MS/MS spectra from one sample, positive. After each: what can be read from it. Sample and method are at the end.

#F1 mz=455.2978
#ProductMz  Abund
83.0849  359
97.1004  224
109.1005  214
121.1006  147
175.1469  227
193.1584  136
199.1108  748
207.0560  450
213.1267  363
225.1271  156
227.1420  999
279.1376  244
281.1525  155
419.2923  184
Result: Low-mass fragments fit 121.1006 C9H13+, 109.1005 C8H13+, 97.1004 C7H13+, 83.0849 C6H11+. No formula scored well. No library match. tR 10.9 min.

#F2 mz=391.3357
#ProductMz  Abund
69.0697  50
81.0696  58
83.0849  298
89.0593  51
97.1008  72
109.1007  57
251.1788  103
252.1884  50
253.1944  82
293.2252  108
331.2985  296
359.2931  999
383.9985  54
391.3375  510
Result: Low-mass fragments fit 109.1007 C8H13+, 97.1008 C7H13+, 89.0593 C4H9O2+, 83.0849 C6H11+, 81.0696 C6H9+. No formula scored well. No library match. tR 11.1 min.

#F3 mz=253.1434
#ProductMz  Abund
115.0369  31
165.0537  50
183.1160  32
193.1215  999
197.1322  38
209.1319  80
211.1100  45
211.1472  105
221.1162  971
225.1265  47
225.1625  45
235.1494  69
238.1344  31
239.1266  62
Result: Ion formula probably C14H21O4+. A better scan would help confirm this. tR 9.7 min.
Fragment ions: m/z 165.0537 C9H9O3+ loss of C5H12O; m/z 193.1215 C12H17O2+ loss of C2H4O2; m/z 221.1162 C13H17O3+ loss of CH4O; m/z 239.1266 C13H19O4+ loss of CH2

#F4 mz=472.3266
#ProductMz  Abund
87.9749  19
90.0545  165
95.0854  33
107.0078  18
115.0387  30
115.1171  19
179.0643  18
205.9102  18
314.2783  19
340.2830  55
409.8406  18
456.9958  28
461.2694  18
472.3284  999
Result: Losses from the precursor: C5H8O4 to 340.2830. Low-mass fragments fit 115.0387 C5H7O3+, 95.0854 C7H11+, 90.0545 C3H8NO2+. Formula candidates: C25H46NO7+, score 0.26. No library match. tR 10.6 min.

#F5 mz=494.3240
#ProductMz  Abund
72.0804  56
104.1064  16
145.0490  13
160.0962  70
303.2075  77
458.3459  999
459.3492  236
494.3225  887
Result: Losses from the precursor: HCl to 458.3459. Low-mass fragments fit 160.0962 C7H14NO3+, 72.0804 C4H10N+. No formula scored well. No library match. tR 9.4 min.

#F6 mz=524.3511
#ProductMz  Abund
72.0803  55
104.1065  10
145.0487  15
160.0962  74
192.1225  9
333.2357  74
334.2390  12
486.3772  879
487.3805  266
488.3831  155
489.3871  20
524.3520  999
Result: Low-mass fragments fit 160.0962 C7H14NO3+, 72.0803 C4H10N+. No formula scored well. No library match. tR 9.7 min.

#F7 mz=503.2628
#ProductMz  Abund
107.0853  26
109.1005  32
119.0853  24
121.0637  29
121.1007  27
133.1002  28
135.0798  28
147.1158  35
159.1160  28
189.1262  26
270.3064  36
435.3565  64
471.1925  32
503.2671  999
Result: Low-mass fragments fit 159.1160 C12H15+, 147.1158 C11H15+, 135.0798 C9H11O+, 133.1002 C10H13+, 121.1007 C9H13+, 119.0853 C9H11+, 109.1005 C8H13+, 107.0853 C8H11+. No formula scored well. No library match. tR 8.5 min.

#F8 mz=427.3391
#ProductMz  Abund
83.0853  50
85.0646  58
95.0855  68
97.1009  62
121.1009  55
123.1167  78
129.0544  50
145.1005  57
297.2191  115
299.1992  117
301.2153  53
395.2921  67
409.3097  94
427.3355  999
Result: Ion formula C23H48NaO5+; adduct and structure open. Another ion of the same compound would help confirm this. tR 11.0 min.

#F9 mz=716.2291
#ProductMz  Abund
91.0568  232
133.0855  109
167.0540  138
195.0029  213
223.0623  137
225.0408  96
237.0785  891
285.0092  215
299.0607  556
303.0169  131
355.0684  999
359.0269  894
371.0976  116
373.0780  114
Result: Reads as siloxane background ion. tR 12.1 min.

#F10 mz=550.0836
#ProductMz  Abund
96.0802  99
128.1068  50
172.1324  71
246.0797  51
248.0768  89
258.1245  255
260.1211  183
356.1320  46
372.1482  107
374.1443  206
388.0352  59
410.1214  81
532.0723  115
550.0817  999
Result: Low-mass fragments fit 172.1324 C9H18NO2+, 128.1068 C7H14NO+, 96.0802 C6H10N+. No formula scored well. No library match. tR 7.5 min.

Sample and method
Source given for the study: environmental samples
Mass spectrometer: LTQ Orbitrap Elite
Study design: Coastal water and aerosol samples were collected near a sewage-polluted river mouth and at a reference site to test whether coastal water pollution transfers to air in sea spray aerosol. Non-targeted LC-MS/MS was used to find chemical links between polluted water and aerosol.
This injection: material: seawater or river water, PPL solid-phase extract
Title: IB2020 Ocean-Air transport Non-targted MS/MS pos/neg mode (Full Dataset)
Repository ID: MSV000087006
